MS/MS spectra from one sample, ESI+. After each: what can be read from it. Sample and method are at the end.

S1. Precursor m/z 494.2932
strong (>30%): 415.338 414.336 [C27H44NO2+ (SO3 lost)] 396.324 [C27H42NO+ (H2O4S lost)]
medium (5-30%): 416.337 397.328
weak (<5%): 235.118 151.038
Identity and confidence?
C27H44NO5S+; most likely C27H43NO5S as [M+H]+. No structure assigned. Confidence 0.81. It comes off at 4.5 min.

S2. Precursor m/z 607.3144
strong (>30%): 303.169 180.100 [C10H14NO2+]
medium (5-30%): 482.251 [C28H36NO6+] 304.170 301.153 237.109 182.081 [C9H12NO3+] 181.102 146.092 [C5H12N3O2+] 124.074 [C7H10NO+]
weak (<5%): 319.169 317.153 315.132 283.063 [C10H11N4O6+] 232.131 [C14H18NO2+] 133.082 125.083
Best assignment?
C33H43N4O7+; most likely C33H42N4O7 as [M+H]+. No structure assigned. Likely class: Tetrapyrroles and derivatives. Confidence 0.88. It comes off at 4.6 min.

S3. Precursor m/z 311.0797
strong (>30%): 156.075 [C6H10N3O2+ (*Nc1cc(OC)nc(OC)n1)] 108.043 [C6H6NO+] 92.049 [C6H6N+ (*c1ccc(N)cc1)]
medium (5-30%): 245.105 173.058 157.079 156.011 [C6H6NO2S+ (*S(=O)(=O)c1ccc(N)cc1)] 154.059 [C6H8N3O2+ (*Nc1cc(OC)nc(OC)n1)] 141.053 [C7H9O3+] 127.050 [C5H7N2O2+] 125.055 [C2H9N2O4+] 124.050 [C5H6N3O+]
weak (<5%): 230.079 218.020 172.073 155.065 140.040 139.032 126.065 [C5H8N3O+] 110.032 109.048 99.053 [C4H7N2O+] 93.054 80.048
Which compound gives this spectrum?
[M+H]+ of C12H14N4O4S, probably Sulfadimethoxine, COc1cc(NS(=O)(=O)c2ccc(N)cc2)nc(OC)n1. Likely class: Benzene and substituted derivatives. Confidence 0.76. It comes off at 4.3 min.
Candidates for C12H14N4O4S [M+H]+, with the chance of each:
- Sulfadimethoxine, COc1cc(NS(=O)(=O)c2ccc(N)cc2)nc(OC)n1: 0.76
- sulphamoprine, COc1cc(OC)nc(NS(=O)(=O)c2ccc(N)cc2)n1: 0.09
- Sulfadoxine, COc1ncnc(NS(=O)(=O)c2ccc(N)cc2)c1OC: 0.05
- something else: 0.10

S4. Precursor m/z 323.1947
strong (>30%): 180.101 [C10H14NO2+] 108.078 [C7H10N+]
medium (5-30%): 245.165 [C15H21N2O+ (C2H6O3 lost)] 218.110 168.100 [C9H14NO2+] 166.086 [C9H12NO2+] 162.089 [C10H12NO+] 146.062 139.036 [C7H7O3+] 138.091 [C8H12NO+] 124.073 [C7H10NO+] 121.090 120.079 [C8H10N+] 109.083 96.044 [C5H6NO+] 95.084 [C7H11+] 67.052 [C5H7+]
weak (<5%): 192.100 [C11H14NO2+] 167.095 123.079 [C8H11O+]
What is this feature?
Ion formula probably C17H27N2O4+. Confidence 0.64. It comes off at 4.0 min.

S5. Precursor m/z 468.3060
strong (>30%): 180.099 [C10H14NO2+]
medium (5-30%): 468.308 422.299 [C23H40N3O4+ (CH2O2 lost)] 347.159 303.170 279.128 [C14H19N2O4+] 181.109 168.062 [C8H10NO3+] 156.076 [C6H10N3O2+] 124.075 [C7H10NO+] 110.071
weak (<5%): 466.208 345.135 278.217 163.041 143.089 112.084 110.105
What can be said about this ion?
C24H42N3O6+; most likely C24H41N3O6 as [M+H]+. No structure assigned. A better scan would help confirm this. Confidence 0.74. It comes off at 4.4 min.

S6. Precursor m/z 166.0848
strong (>30%): 120.079 [C8H10N+ (CH2O2 lost)] 103.053 [C8H7+ (CH5NO2 lost)] 77.037 [C6H5+ (C3H7NO2 lost)]
medium (5-30%): 105.043 104.056 91.053 [C7H7+ (C2H5NO2 lost)] 79.053 [C6H7+ (C3H5NO2 lost)]
weak (<5%): 121.082 119.072 118.063 102.045 95.049 93.067 84.959 65.037
Identity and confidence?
Tentatively Phenylalanine, NC(Cc1ccccc1)C(=O)O (C9H11NO2, [M+H]+). Confidence 0.67. It comes off at 1.0 min.
Candidates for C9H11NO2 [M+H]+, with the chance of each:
- Phenylalanine, NC(Cc1ccccc1)C(=O)O: 0.67
- something else: 0.33

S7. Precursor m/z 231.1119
strong (>30%): 158.095 [C11H12N+ (C2H3NO2 lost)] 143.071
medium (5-30%): 212.038 172.076 169.074 [C11H9N2+ (C2H6O2 lost)] 168.075 167.071 159.095 158.026 157.090 156.080 [C11H10N+ (C2H5NO2 lost)] 154.060 144.078 [C10H10N+ (C3H5NO2 lost)] 130.064 [C9H8N+] 128.060 123.042 [C7H7O2+] 118.063 [C8H8N+] 115.055 [C9H7+] 106.070 103.053 [C8H7+] 91.054 [C7H7+] 74.022 [C2H4NO2+]
Best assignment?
Tentatively Tetrahydroharman-3-carboxylic acid, CC1NC(C(=O)O)Cc2c1[nH]c1ccccc21 (C13H14N2O2, [M+H]+). Likely class: Harmala alkaloids. Confidence 0.70. It comes off at 3.0 min.
Candidates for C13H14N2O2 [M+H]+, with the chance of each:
- Tetrahydroharman-3-carboxylic acid, CC1NC(C(=O)O)Cc2c1[nH]c1ccccc21: 0.70
- CC1c2c([nH]c3ccccc23)CNC1C(=O)O: 0.04
- something else: 0.26

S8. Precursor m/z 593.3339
strong (>30%): 593.333 [C33H45N4O6+ (precursor)] 468.248 345.175 344.172 [C22H22N3O+] 343.167 [C24H23O2+]
medium (5-30%): 591.325 470.261 469.251 [C28H37O6+]
weak (<5%): 471.267 466.221 346.171 329.027 325.152 302.162 301.150 299.105 271.150 180.098
What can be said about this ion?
C33H45N4O6+; most likely C33H44N4O6 as [M+H]+. No structure assigned. Confidence 0.86. It comes off at 4.4 min.
Candidates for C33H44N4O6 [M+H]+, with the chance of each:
- CCC1=C(C)C(=O)NC1CC1=NC(=Cc2[nH]c(CC3NC(=O)C(CC)C3C)c(C)c2CCC(=O)O)C(CCC(=O)O)=C1C (in silico): 0.12
- CCC=C(C)C(Cc1[nH]c(C=C2N=C(CC3NC(=O)C(C)=C3CC)C(C)=C2CCC(=O)O)c(CCC(=O)O)c1C)NC=O: 0.04
- something else: 0.84

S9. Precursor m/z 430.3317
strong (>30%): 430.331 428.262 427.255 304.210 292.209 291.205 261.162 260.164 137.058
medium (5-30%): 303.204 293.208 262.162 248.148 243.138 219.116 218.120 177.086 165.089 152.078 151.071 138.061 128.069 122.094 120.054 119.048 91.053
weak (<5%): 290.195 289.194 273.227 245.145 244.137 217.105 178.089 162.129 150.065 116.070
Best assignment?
Ion formula probably C27H44NO3+. Much of the strong signal is not assigned to this ion. It comes off at 4.5 min.

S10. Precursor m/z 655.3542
strong (>30%): 655.351 [C30H55O15+ (precursor)]
medium (5-30%): 653.347 652.838 652.345 393.209 [C18H33O9+] 177.111 [C8H17O4+] 133.085 [C6H13O3+] 89.060 [C4H9O2+]
weak (<5%): 653.836 653.265 652.176 644.853 644.364 635.221 548.263 415.206 349.180 305.185 [C22H25O+] 239.145 [C10H23O6+] 217.110 136.073 111.044 [C6H7O2+] 87.044 [C4H7O2+]
What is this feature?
Ion formula probably C30H55O15+. A better scan would help confirm this. Confidence 0.72. It comes off at 4.0 min.

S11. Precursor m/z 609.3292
strong (>30%): 303.168 180.100 [C10H14NO2+]
medium (5-30%): 484.242 317.149 304.175 182.080 [C9H12NO3+] 181.103 177.111 144.075 [C5H10N3O2+] 133.084 124.076 [C7H10NO+] 102.065 [C3H8N3O+] 89.058 80.055
weak (<5%): 411.089 343.162 287.145 259.177 232.123 223.087 221.134 183.080 168.103 166.087 164.067 136.073 73.027 [C3H5O2+]
Annotation?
C33H45N4O7+; most likely C33H44N4O7 as [M+H]+. No structure assigned. Likely class: Tetrapyrroles and derivatives. Confidence 0.83. It comes off at 4.8 min.
Candidates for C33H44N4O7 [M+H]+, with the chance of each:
- CCC1=C(C)C(Cc2[nH]c(Cc3[nH]c(CC4NC(=O)C(C)=C4CCO)c(C)c3CCC(=O)O)c(CCC(=O)O)c2C)NC1=O: 0.30
- CC=C1C(=O)NC(Cc2[nH]c(Cc3[nH]c(=CC4NC(=O)C(C)C4CC)c(=CO)c3CCC(=O)O)c(CCC(=O)O)c2C)C1C: 0.04
- CCC1C(=O)NC(Cc2[nH]c(Cc3[nH]c(C=C4NC(=O)C(C)C4CC)c(C)c3CCC(=O)O)c(CCC(=O)O)c2C)C1=CO: 0.04
- something else: 0.62

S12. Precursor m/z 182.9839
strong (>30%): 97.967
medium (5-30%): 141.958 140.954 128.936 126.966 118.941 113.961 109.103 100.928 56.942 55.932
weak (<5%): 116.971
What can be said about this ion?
Likely inorganic or metal-containing ion. Confidence 0.80. It comes off at 1.4 min.

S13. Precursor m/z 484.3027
strong (>30%): 484.301 [C24H42N3O7+ (precursor)] 156.076 [C6H10N3O2+] 110.071 [C5H8N3+]
medium (5-30%): 481.273 439.293 438.293 [C23H40N3O5+ (CH2O2 lost)] 286.110 284.082 [C11H14N3O6+] 209.085 163.037 [C9H7O3+] 97.098 [C7H13+] 81.034 [C5H5O+]
Annotation?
C24H42N3O7+; most likely C24H41N3O7 as [M+H]+. No structure assigned. Confidence 0.79. It comes off at 4.2 min.
Candidates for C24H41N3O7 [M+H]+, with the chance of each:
- CC(CCCCCCCCCC(=O)NC(Cc1cnc[nH]1)C(=O)O)OC1OC(C)C(O)CC1O (in silico): 0.11
- something else: 0.89

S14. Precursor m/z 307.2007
strong (>30%): 182.116 [C10H16NO2+] 122.095 [C8H12N+]
medium (5-30%): 164.106 [C10H14NO+] 136.110 [C9H14N+] 123.098 109.086 108.079 [C7H10N+] 83.084 [C6H11+]
weak (<5%): 247.177 [C15H23N2O+ (C2H4O2 lost)] 183.118 126.089 121.087 119.085 110.095 105.070 [C8H9+]
Which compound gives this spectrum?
Ion formula probably C17H27N2O3+. Confidence 0.51. It comes off at 4.7 min.

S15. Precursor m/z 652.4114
strong (>30%): 133.085 [C6H13O3+ (*CCOCCOCCO)] 89.057 [C4H9O2+ (*CCOCCO)]
medium (5-30%): 652.411 [C28H62NO15+ (precursor)] 635.385 [C28H59O15+ (NH3 lost)] 177.111 [C8H17O4+ (*CCOCCOCCOCCO)] 131.068 [C6H11O3+]
Which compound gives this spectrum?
[M+NH4]+ of C28H58O15, probably HO-PEG14-OH, OCCOCCOCCOCCOCCOCCOCCOCCOCCOCCOCCOCCOCCOCCO. Confidence 0.77. It comes off at 3.6 min.
Candidates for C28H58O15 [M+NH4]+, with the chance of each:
- HO-PEG14-OH, OCCOCCOCCOCCOCCOCCOCCOCCOCCOCCOCCOCCOCCOCCO: 0.77
- something else: 0.23

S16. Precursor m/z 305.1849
strong (>30%): 180.101 [C10H14NO2+] 108.079 [C7H10N+]
medium (5-30%): 245.164 [C15H21N2O+ (C2H4O2 lost)] 197.058 181.106 166.084 [C9H12NO2+] 162.091 [C10H12NO+] 138.090 [C8H12NO+] 134.094 [C9H12N+] 124.073 [C7H10NO+] 122.089 121.086 [C5H13O3+] 120.080 [C8H10N+] 95.084 [C7H11+] 79.054 [C6H7+] 67.053 [C5H7+]
weak (<5%): 246.166 231.134 [C15H19O2+ (C2H6N2O lost)] 217.129 215.102 200.130 189.138 174.067 172.111 171.104 123.065 110.098 110.061 109.086 106.063 105.045 96.076 96.042 93.065 91.054 77.037
Annotation?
Ion formula probably C17H25N2O3+. Confidence 0.66. It comes off at 4.0 min.

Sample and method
Organism: Homo sapiens
Acquired on: maXis
Study design: Stool and serum metabolomes of patients with inflammatory bowel disease (Crohn's disease, ulcerative colitis) and healthy controls were profiled by untargeted LC-MS/MS. The design compares disease groups and sample types to find molecular signatures of Crohn's disease location and severity.
Clinical group: Crohn's disease
Material: feces
Study: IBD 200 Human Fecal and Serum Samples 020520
Keywords: human, fecal, IBD
